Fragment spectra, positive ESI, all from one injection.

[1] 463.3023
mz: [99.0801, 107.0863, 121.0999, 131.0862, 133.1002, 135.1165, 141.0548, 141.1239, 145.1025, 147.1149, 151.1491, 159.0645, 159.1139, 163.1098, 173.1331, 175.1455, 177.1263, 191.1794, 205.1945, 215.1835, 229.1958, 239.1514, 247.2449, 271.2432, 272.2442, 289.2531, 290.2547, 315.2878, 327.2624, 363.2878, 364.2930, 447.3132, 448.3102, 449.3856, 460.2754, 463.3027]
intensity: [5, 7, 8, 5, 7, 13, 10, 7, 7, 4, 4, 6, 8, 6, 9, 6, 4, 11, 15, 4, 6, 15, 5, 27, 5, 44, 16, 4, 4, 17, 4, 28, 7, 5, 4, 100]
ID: By mass alone: 173.1331 C13H17+, 151.1491 C11H19+, 135.1165 C10H15+, 131.0862 C10H11+, 107.0863 C8H11+. Observed at 502 s.

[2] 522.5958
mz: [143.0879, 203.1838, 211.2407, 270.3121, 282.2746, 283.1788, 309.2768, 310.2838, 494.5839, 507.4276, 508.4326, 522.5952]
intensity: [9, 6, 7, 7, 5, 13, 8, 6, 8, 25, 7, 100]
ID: Tentative composition C36H76N+. A better scan would help confirm this. Observed at 548 s.

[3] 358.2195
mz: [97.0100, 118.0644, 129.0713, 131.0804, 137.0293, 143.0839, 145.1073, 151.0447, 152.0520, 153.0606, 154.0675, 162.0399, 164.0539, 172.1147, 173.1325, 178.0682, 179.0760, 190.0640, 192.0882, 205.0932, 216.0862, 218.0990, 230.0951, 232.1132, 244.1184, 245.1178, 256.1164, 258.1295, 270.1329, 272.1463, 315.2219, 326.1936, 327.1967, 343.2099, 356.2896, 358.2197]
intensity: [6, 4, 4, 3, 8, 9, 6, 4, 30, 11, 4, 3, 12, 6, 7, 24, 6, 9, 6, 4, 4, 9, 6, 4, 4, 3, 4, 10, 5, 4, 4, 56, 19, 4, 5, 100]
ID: Ion C22H32NOS+, likely [M+H]+ of C22H31NOS; structure open. Observed at 519 s.
Ranked candidates for C22H31NOS [M+H]+: C=CCC(CCC=CC=CCCC=Cc1csc(C2CC2C)n1)OC (in silico), p=0.11; C=CCC(O)CCC(C)=CC=CCCC=Cc1csc(C2CC2C)n1, p=0.10; none of these, p=0.79
Assigned peaks: m/z 358.2197 C22H32NOS+ (precursor); m/z 326.1936 C21H28NS+ (loss of CH4O); m/z 272.1463 C17H22NS+ (loss of C5H10O); m/z 258.1295 C16H20NS+; m/z 256.1164 C16H18NS+; m/z 218.0990 C13H16NS+; m/z 179.0760 C10H13NS+•; m/z 178.0682 C10H12NS+; m/z 173.1325 C13H17+; m/z 172.1147 C9H18NS+; m/z 164.0539 C9H10NS+; m/z 154.0675 C8H12NS+; m/z 153.0606 C8H11NS+•; m/z 152.0520 C8H10NS+; m/z 137.0293 C7H7NS+•; m/z 118.0644 C8H8N+; m/z 97.0100 C5H5S+

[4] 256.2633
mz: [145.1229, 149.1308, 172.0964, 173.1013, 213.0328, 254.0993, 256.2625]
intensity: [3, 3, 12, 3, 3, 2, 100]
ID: Tentative composition C16H34NO+. Observed at 546 s.

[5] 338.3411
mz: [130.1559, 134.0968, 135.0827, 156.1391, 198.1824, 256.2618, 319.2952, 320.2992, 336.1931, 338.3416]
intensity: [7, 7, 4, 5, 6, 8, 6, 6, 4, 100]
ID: Tentative composition C22H44NO+. Observed at 588 s.

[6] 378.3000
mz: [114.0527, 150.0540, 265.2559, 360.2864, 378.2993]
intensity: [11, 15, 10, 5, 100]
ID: Tentative composition C23H40NO3+. Observed at 552 s.

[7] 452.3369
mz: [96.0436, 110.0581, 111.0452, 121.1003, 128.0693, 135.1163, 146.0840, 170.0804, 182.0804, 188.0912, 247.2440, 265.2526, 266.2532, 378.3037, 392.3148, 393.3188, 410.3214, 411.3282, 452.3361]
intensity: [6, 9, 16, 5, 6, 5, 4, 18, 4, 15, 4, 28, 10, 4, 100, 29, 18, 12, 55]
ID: Tentative composition C26H46NO5+. Observed at 579 s.
Assigned peaks: m/z 452.3361 C26H46NO5+ (precursor); m/z 392.3148 C24H42NO3+ (loss of C2H4O2); m/z 265.2526 C18H33O+; m/z 188.0912 C8H14NO4+; m/z 182.0804 C9H12NO3+; m/z 170.0804 C8H12NO3+; m/z 135.1163 C10H15+; m/z 121.1003 C9H13+; m/z 96.0436 C5H6NO+

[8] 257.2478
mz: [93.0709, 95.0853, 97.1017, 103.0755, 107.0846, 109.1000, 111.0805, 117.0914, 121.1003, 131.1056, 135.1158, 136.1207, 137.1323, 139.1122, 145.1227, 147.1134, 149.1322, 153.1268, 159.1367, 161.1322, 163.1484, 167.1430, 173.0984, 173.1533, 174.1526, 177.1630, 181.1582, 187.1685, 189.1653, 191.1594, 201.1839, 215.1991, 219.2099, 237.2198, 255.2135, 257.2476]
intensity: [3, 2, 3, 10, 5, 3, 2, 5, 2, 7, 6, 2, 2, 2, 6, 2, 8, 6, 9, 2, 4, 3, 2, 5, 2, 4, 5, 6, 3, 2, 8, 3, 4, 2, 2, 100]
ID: Tentative composition C16H33O2+. Observed at 521 s.
Ranked candidates for C16H32O2 [M+H]+: Methyl pentadecanoate, CCCCCCCCCCCCCCC(=O)OC, p=0.18; none of these, p=0.82
Assigned peaks: m/z 257.2476 C16H33O2+ (precursor); m/z 215.1991 C13H27O2+ (loss of C3H6); m/z 201.1839 C12H25O2+ (loss of C4H8); m/z 187.1685 C11H23O2+ (loss of C5H10); m/z 177.1630 C13H21+ (loss of C3H12O2); m/z 173.1533 C10H21O2+ (loss of C6H12); m/z 145.1227 C8H17O2+; m/z 139.1122 C9H15O+; m/z 137.1323 C10H17+; m/z 135.1158 C10H15+; m/z 131.1056 C7H15O2+; m/z 121.1003 C9H13+; m/z 117.0914 C6H13O2+; m/z 111.0805 C7H11O+; m/z 107.0846 C8H11+; m/z 103.0755 C5H11O2+; m/z 97.1017 C7H13+; m/z 95.0853 C7H11+; m/z 93.0709 C7H9+

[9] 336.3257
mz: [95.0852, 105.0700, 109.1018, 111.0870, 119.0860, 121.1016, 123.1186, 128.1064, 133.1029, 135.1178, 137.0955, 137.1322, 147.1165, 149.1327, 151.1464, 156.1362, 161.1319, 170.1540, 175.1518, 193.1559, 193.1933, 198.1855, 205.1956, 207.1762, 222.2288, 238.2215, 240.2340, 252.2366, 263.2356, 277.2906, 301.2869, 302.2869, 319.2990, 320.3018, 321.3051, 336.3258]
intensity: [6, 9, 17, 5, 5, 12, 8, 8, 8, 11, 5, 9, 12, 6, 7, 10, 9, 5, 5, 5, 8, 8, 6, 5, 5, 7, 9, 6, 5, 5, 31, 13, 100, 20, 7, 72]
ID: Tentative composition C22H42NO+. Observed at 558 s.
Assigned peaks: m/z 336.3258 C22H42NO+ (precursor); m/z 319.2990 C22H39O+ (loss of NH3); m/z 301.2869 C22H37+ (loss of H2O + NH3); m/z 277.2906 C20H37+ (loss of C2H5NO); m/z 263.2356 C18H31O+ (loss of C4H11N); m/z 205.1956 C15H25+; m/z 198.1855 C12H24NO+; m/z 170.1540 C10H20NO+; m/z 161.1319 C12H17+; m/z 149.1327 C11H17+; m/z 147.1165 C11H15+; m/z 137.1322 C10H17+; m/z 137.0955 C9H13O+; m/z 135.1178 C10H15+; m/z 128.1064 C7H14NO+; m/z 121.1016 C9H13+; m/z 119.0860 C9H11+; m/z 109.1018 C8H13+; m/z 105.0700 C8H9+; m/z 95.0852 C7H11+

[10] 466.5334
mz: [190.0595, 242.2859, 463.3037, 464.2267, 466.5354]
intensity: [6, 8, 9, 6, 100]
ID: Tentative composition C32H68N+. A better scan would help confirm this. Observed at 587 s.

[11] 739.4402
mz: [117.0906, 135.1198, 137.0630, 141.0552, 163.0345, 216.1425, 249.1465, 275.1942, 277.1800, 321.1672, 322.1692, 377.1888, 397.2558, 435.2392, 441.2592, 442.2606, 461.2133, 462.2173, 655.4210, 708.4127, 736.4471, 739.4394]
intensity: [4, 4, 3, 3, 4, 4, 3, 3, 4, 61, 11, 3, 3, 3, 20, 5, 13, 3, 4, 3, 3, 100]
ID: Tentative composition C41H64NaO10+. Observed at 582 s.
Assigned peaks: m/z 739.4394 C41H64NaO10+ (precursor); m/z 461.2133 C23H34NaO8+; m/z 441.2592 C25H38NaO5+; m/z 435.2392 C24H35O7+; m/z 277.1800 C17H25O3+; m/z 249.1465 C13H22NaO3+; m/z 141.0552 C7H9O3+; m/z 117.0906 C6H13O2+

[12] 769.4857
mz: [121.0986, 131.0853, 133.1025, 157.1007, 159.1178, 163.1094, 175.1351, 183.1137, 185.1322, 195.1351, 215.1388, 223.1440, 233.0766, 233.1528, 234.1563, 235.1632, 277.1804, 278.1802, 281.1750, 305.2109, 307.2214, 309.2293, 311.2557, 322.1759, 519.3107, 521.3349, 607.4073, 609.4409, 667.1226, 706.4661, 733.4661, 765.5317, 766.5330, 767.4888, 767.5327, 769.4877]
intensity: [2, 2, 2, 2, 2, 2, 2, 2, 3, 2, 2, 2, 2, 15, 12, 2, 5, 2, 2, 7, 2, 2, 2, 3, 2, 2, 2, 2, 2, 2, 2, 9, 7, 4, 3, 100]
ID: Losses from the precursor: 2 H2O to 733.4661. By mass alone: 159.1178 C12H15+, 157.1007 C12H13+, 131.0853 C10H11+. Observed at 572 s.

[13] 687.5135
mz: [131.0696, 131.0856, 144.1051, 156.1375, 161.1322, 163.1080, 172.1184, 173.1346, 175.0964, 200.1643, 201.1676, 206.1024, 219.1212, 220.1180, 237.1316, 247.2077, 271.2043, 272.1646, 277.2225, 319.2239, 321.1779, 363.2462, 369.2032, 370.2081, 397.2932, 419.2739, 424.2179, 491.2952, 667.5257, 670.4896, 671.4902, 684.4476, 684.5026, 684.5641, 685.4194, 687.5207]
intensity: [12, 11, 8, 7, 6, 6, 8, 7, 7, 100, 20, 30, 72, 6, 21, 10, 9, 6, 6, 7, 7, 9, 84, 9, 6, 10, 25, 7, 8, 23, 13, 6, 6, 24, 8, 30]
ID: By mass alone: 172.1184 C6H14N5O+, 161.1322 C12H17+, 131.0856 C10H11+. Observed at 566 s.

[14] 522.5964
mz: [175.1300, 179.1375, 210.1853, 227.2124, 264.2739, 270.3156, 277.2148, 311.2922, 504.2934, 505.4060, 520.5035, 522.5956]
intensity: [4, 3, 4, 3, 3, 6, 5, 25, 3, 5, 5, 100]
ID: Tentative composition C36H76N+. A better scan would help confirm this. Observed at 578 s.

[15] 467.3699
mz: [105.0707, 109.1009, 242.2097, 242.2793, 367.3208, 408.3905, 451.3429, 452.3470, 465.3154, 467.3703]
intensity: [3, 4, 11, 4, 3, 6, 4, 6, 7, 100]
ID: Ion formula C26H52NaO5+; adduct and structure open. Another ion of the same compound would help confirm this. Observed at 566 s.

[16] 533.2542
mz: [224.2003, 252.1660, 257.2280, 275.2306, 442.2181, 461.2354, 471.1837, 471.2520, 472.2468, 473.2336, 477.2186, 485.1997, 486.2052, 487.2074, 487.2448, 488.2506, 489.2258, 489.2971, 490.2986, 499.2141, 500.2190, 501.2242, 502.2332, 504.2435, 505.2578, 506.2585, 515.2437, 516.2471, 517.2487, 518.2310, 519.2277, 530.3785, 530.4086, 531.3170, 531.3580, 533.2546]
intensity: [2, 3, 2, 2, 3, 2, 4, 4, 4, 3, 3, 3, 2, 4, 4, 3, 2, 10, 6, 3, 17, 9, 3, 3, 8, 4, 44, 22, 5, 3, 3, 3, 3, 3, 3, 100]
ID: Tentative composition C33H33N4O3+. A better scan would help confirm this. Observed at 521 s.
Assigned peaks: m/z 533.2546 C33H33N4O3+ (precursor); m/z 515.2437 C33H31N4O2+ (loss of H2O); m/z 505.2578 C32H33N4O2+ (loss of CO); m/z 500.2190 C32H28N4O2+•; m/z 499.2141 C32H27N4O2+ (loss of CH6O); m/z 489.2258 C31H29N4O2+ (loss of C2H4O); m/z 485.1997 C31H25N4O2+ (loss of C2H8O); m/z 477.2186 C31H29N2O3+ (loss of C2H4N2); m/z 473.2336 C31H29N4O+ (loss of C2H4O2); m/z 471.2520 C32H31N4+ (loss of CH2O3); m/z 471.1837 C30H23N4O2+ (loss of C3H10O); m/z 461.2354 C30H29N4O+ (loss of C3H4O2); m/z 442.2181 C32H28NO+ (loss of CH5N3O2)

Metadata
Organism or sample type: Cyanobacteria
MS platform: maXis
Study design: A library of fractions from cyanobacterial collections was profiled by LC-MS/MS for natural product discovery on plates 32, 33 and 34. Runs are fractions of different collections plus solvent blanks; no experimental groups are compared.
Dataset: Cyanobacteria Plate 32 33 34
Tags: cyanobacterial extracts
